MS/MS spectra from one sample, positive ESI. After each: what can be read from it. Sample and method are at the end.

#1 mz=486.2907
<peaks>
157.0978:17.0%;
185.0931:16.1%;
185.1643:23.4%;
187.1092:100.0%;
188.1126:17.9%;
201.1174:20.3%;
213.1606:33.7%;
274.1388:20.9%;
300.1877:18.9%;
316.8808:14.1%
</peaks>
Best ion formula, uncertain: C22H40N5O7+. RT = 2.3 min

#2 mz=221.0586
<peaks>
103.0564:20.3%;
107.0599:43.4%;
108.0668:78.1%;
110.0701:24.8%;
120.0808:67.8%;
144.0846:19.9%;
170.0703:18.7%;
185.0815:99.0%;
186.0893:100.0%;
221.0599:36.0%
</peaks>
Best ion formula, uncertain: C10H10ClN4+. RT = 0.6 min

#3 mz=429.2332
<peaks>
169.0963:13.5% [C8H13N2O2+];
169.1321:13.4% [C9H17N2O+];
185.0900:21.8%;
187.1070:12.9% [C8H15N2O3+];
201.1225:21.4% [C9H17N2O3+];
203.1031:65.8% [C8H15N2O4+];
215.1379:100.0% [C10H19N2O3+];
216.1378:30.4% [C14H18NO+];
331.2320:13.6% [C15H31N4O4+];
396.1043:11.8%
</peaks>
Ion C19H33N4O7+, likely [M+H]+ of C19H32N4O7; structure open. Confidence 0.76. RT = 1.3 min.
Candidates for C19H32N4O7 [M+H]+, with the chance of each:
- 0.10 CC(C)C(NC(=O)C1CCCN1C(=O)C(NC(=O)C(N)CC(=O)O)C(C)C)C(=O)O (in silico)
- 0.03 CC(C)C(N)C(=O)NC(CC(=O)O)C(=O)N1CCCC1C(=O)NC(C(=O)O)C(C)C (in silico)
- 0.87 other

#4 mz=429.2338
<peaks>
183.1094:15.2%;
185.0906:10.2% [C8H13N2O3+];
187.1091:10.3% [C11H13N3+•];
201.1203:20.5%;
203.1038:35.4% [C11H13N3O+•];
215.1010:18.7% [C9H15N2O4+];
215.1385:100.0% [C10H19N2O3+];
216.1410:20.4%;
246.0473:9.3%;
330.1637:11.0% [C14H24N3O6+]
</peaks>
Ion C19H33N4O7+, likely [M+H]+ of C19H32N4O7; structure open. Confidence 0.86. RT = 1.3 min.
Candidates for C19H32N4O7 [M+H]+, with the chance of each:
- 0.16 CC(C)C(N)C(=O)NC(CC(=O)O)C(=O)N1CCCC1C(=O)NC(C(=O)O)C(C)C (in silico)
- 0.84 other

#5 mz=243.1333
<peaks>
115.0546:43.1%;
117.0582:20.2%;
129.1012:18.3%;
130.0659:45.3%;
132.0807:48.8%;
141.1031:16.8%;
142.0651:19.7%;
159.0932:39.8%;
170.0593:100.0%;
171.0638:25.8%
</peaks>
Unassigned. RT = 2.6 min

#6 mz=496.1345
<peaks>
106.0285:58.2% [C6H4NO+];
120.0818:12.2%;
124.0392:100.0% [C6H6NO2+];
125.0423:13.6%;
220.1092:30.0% [C13H16O3+•];
227.1033:12.3% [C10H15N2O4+];
250.0686:20.0% [C12H12NO5+];
373.1023:45.9% [C18H17N2O7+];
374.1047:15.6%;
496.1322:19.9% [C24H22N3O9+ precursor]
</peaks>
Ion C24H22N3O9+, likely [M+H]+ of C24H21N3O9; structure open. This scan alone may not settle the call. Confidence 0.89. RT = 3.0 min.
Candidates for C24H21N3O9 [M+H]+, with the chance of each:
- 0.14 O=C(OC1C(O)C(O)C(O)C(OC(=O)c2cccnc2)C1OC(=O)c1cccnc1)c1cccnc1
- 0.14 O=C(OC1C(O)C(O)C(OC(=O)c2cccnc2)C(OC(=O)c2cccnc2)C1O)c1cccnc1
- 0.13 O=C(OCC1OC(OC(=O)c2cccnc2)C(O)C(OC(=O)c2cccnc2)C1O)c1cccnc1
- 0.59 other

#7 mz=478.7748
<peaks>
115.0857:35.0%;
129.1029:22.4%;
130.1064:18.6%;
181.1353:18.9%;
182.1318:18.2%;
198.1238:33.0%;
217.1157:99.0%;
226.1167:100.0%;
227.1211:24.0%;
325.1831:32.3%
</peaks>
By mass alone: 115.0857 C5H11N2O+. RT = 2.9 min

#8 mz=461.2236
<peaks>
142.0850:26.5% [C7H12NO2+];
169.0955:16.3%;
187.1073:100.0% [C8H15N2O3+];
188.1115:13.4%;
201.1225:57.6% [C9H17N2O3+];
212.0906:15.5% [C10H14NO4+];
215.0996:25.9%;
229.1172:15.9% [C10H17N2O4+];
247.1286:23.2% [C10H19N2O5+];
330.1278:15.3% [C13H20N3O7+]
</peaks>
Best ion formula, uncertain: C19H33N4O9+. Confidence 0.56. RT = 3.1 min

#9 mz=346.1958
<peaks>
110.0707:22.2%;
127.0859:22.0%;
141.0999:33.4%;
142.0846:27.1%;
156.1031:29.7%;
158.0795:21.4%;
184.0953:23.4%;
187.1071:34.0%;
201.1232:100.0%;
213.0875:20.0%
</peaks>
Best ion formula, uncertain: C15H28N3O6+. This scan alone may not settle the call. RT = 2.7 min

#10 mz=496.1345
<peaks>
106.0280:29.4% [C6H4NO+];
124.0385:100.0% [C6H6NO2+];
187.1060:10.7%;
220.1062:10.2% [C11H14N3O2+];
229.0591:10.1% [C12H9N2O3+];
250.0682:17.1%;
293.1574:11.3%;
345.1499:10.6%;
373.1031:58.2% [C18H17N2O7+];
496.1368:31.7% [C24H22N3O9+ precursor]
</peaks>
Ion C24H22N3O9+, likely [M+H]+ of C24H21N3O9; structure open. This scan alone may not settle the call. Confidence 0.89. RT = 2.9 min.
Candidates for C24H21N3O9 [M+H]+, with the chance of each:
- 0.14 O=C(OC1C(O)C(O)C(O)C(OC(=O)c2cccnc2)C1OC(=O)c1cccnc1)c1cccnc1
- 0.14 O=C(OC1C(O)C(O)C(OC(=O)c2cccnc2)C(OC(=O)c2cccnc2)C1O)c1cccnc1
- 0.13 O=C(OCC1OC(OC(=O)c2cccnc2)C(O)C(OC(=O)c2cccnc2)C1O)c1cccnc1
- 0.59 other

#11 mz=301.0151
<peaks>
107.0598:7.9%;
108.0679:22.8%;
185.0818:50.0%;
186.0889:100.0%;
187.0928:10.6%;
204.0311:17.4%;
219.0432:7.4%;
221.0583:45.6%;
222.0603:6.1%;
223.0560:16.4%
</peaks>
Losses from the precursor: SO3 to 221.0583. Ranked ion formulas (unconfirmed): C10H10ClN4O3S+, score 0.19. RT = 0.7 min

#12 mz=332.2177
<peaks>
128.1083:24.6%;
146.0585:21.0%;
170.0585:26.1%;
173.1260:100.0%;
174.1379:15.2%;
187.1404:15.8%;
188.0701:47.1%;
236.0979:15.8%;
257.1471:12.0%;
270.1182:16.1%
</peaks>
Composition C15H30N3O5+; not identified further. This scan alone may not settle the call. Some main peaks are unassigned, so the spectrum may be mixed. RT = 2.3 min

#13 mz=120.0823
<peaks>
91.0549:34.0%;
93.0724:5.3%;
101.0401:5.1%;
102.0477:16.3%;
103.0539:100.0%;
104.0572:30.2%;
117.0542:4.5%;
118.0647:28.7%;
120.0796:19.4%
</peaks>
By mass alone: 118.0647 C8H8N+, 103.0539 C8H7+, 91.0549 C7H7+. RT = 0.5 min

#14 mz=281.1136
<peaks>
103.0538:20.8% [C8H7+];
120.0802:100.0% [C8H10N+];
121.0811:16.3%;
131.0457:15.8%;
149.0229:34.1% [C8H5O3+];
166.0874:37.1%;
172.0764:15.3%;
175.0872:58.2%;
182.0587:24.2% [C12H8NO+];
200.0688:32.6% [C12H10NO2+]
</peaks>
[M+H]+ of C13H16N2O5; a weak lead is Asp-Phe, NC(CC(=O)O)C(=O)NC(Cc1ccccc1)C(=O)O or something close to it. Class: Carboxylic acids and derivatives. Confidence 0.58. RT = 1.0 min.
Candidates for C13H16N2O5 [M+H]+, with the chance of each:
- 0.58 Asp-Phe, NC(CC(=O)O)C(=O)NC(Cc1ccccc1)C(=O)O
- 0.15 H-phe-asp-oh, NC(Cc1ccccc1)C(=O)NC(CC(=O)O)C(=O)O
- 0.12 beta-aspartyl-phenylalanine, NC(CC(=O)NC(Cc1ccccc1)C(=O)O)C(=O)O
- 0.15 other

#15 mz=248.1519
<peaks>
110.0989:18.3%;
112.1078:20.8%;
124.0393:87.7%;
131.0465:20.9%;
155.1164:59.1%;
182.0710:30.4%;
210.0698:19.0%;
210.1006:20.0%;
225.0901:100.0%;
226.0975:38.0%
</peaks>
Unassigned. RT = 3.1 min

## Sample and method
Organisms in the study include: Homo sapiens, Rattus norvegicus
Mass spectrometer: maXis
Preparation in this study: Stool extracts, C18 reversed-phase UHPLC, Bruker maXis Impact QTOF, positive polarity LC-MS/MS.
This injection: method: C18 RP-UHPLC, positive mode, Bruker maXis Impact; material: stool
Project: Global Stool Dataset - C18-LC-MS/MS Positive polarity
Tags: Stool
